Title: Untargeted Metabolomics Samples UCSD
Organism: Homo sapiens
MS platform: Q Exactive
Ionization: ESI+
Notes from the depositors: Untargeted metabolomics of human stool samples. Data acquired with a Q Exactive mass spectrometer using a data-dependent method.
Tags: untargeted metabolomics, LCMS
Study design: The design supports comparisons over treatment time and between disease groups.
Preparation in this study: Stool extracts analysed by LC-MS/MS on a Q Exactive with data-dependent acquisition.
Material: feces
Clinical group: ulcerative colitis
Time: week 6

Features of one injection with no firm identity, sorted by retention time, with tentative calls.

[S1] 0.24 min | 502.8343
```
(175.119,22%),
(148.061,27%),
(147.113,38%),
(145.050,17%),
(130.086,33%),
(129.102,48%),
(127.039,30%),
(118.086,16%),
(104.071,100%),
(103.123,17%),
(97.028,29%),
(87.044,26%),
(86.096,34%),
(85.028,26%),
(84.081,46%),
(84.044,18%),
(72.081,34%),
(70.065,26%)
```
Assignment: Small ions: 148.061 C5H10NO4+, 147.113 C6H15N2O2+, 145.050 C6H9O4+, 130.086 C6H12NO2+, 129.102 C6H13N2O+, 127.039 C6H7O3+, 118.086 C5H12NO2+, 104.071 C4H10NO2+, 103.123 C5H15N2+, 97.028 C5H5O2+, 87.044 C4H7O2+, 86.096 C5H12N+, 85.028 C4H5O2+, 84.081 C5H10N+, 84.044 C4H6NO+, 72.081 C4H10N+, 70.065 C4H8N+. Commonly read as 86.096 (leucine or isoleucine immonium), 84.081 (lysine or pipecolate immonium), 84.044 (glutamate or glutamine fragment), though other structures fit. No confident formula. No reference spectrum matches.

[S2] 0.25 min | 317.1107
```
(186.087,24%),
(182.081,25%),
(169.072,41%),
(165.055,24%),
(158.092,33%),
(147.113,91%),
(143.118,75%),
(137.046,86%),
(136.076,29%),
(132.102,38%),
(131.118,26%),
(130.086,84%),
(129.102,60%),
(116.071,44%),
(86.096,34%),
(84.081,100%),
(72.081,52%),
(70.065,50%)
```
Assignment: Ion C11H22KN2O6+, likely [M+K]+ of C11H22N2O6; structure open. Likely class: Carboxylic acids and derivatives. Another ion of the same compound would help confirm this. (p = 0.90).
Annotated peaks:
- 182.081 C9H12NO3+
- 165.055 C9H9O3+
- 147.113 C6H15N2O2+
- 143.118 C7H15N2O+
- 136.076 C8H10NO+
- 132.102 C6H14NO2+
- 131.118 C6H15N2O+
- 130.086 C6H12NO2+
- 129.102 C6H13N2O+
- 116.071 C5H10NO2+
- 86.096 C5H12N+
- 84.081 C5H10N+
- 72.081 C4H10N+
- 70.065 C4H8N+

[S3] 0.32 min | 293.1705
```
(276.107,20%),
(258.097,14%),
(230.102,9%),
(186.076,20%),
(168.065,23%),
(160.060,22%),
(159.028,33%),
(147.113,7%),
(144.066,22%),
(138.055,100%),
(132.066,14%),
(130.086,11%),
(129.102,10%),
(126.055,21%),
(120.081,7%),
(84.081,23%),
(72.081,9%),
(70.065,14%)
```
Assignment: Tentative composition C12H25N2O6+. (p = 0.70).
Annotated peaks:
- 230.102 C10H16NO5+ loss of C2H9NO
- 160.060 C6H10NO4+
- 147.113 C6H15N2O2+
- 144.066 C6H10NO3+
- 138.055 C7H8NO2+
- 132.066 C5H10NO3+
- 130.086 C6H12NO2+
- 129.102 C6H13N2O+
- 126.055 C6H8NO2+
- 120.081 C8H10N+
- 84.081 C5H10N+
- 72.081 C4H10N+
- 70.065 C4H8N+

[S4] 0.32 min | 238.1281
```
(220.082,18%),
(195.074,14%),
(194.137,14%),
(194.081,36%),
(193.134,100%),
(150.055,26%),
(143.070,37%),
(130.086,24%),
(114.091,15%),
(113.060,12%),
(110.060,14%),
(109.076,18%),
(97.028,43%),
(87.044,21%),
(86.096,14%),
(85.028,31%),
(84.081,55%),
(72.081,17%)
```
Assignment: Small ions: 130.086 C6H12NO2+, 114.091 C6H12NO+, 109.076 C6H9N2+, 87.044 C4H7O2+, 86.096 C5H12N+, 84.081 C5H10N+, 72.081 C4H10N+. Commonly read as 84.081 (lysine or pipecolate immonium), though other structures fit. No confident formula. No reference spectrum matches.

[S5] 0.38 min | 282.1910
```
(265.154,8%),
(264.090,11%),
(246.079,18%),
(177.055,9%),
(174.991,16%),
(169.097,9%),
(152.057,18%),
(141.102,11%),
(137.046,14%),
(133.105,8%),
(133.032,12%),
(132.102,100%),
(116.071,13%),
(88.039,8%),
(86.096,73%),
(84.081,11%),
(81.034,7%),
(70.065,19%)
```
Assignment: Tentative composition C12H28NO6+. (p = 0.80).
Annotated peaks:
- 132.102 C6H14NO2+
- 116.071 C5H10NO2+
- 88.039 C3H6NO2+
- 86.096 C5H12N+
- 84.081 C5H10N+
- 81.034 C5H5O+
- 70.065 C4H8N+

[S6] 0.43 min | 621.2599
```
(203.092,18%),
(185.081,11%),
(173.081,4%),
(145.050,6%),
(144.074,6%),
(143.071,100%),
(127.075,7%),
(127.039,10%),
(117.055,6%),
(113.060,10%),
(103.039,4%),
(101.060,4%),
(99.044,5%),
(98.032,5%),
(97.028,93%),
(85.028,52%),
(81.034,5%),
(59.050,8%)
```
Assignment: Tentative composition C24H45O18+. (p = 0.81).
Annotated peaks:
- 203.092 C9H15O5+
- 185.081 C9H13O4+
- 173.081 C8H13O4+
- 145.050 C6H9O4+
- 143.071 C7H11O3+
- 127.075 C7H11O2+
- 127.039 C6H7O3+
- 117.055 C5H9O3+
- 113.060 C6H9O2+
- 103.039 C4H7O3+
- 99.044 C5H7O2+
- 97.028 C5H5O2+
- 85.028 C4H5O2+
- 81.034 C5H5O+
- 59.050 C3H7O+

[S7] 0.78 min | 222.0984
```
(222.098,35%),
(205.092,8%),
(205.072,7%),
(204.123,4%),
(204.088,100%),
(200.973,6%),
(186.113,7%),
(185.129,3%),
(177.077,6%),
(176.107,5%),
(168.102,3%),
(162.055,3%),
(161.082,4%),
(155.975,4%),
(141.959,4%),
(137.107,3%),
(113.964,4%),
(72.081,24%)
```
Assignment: Ion C9H12N5O2+, likely [M+H]+ of C9H11N5O2; structure open. (p = 0.85).
Annotated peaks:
- 222.098 C9H12N5O2+ precursor
- 205.072 C9H9N4O2+ loss of NH3
- 204.088 C9H10N5O+ loss of H2O
- 177.077 C8H9N4O+ loss of CH3NO
- 161.082 C8H9N4+ loss of CH3NO2

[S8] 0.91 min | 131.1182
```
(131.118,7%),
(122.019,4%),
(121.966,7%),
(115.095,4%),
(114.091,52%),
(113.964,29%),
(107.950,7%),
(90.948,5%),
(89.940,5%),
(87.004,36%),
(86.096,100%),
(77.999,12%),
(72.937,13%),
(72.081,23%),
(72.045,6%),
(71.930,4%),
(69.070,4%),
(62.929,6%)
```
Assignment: Ion formula C6H15N2O+; adduct and structure open. Likely class: Carboxylic acids and derivatives. This scan alone may not settle the call. (p = 0.93).
Structure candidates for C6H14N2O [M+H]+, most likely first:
- N-(5-aminopentyl)formamide, NCCCCCNC=O 0.13
- other 0.87
Annotated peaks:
- 131.118 C6H15N2O+ precursor
- 114.091 C6H12NO+ loss of NH3
- 86.096 C5H12N+ loss of CH3NO
- 72.081 C4H10N+ loss of C2H5NO
- 72.045 C3H6NO+ loss of C3H9N
- 69.070 C5H9+ loss of CH6N2O
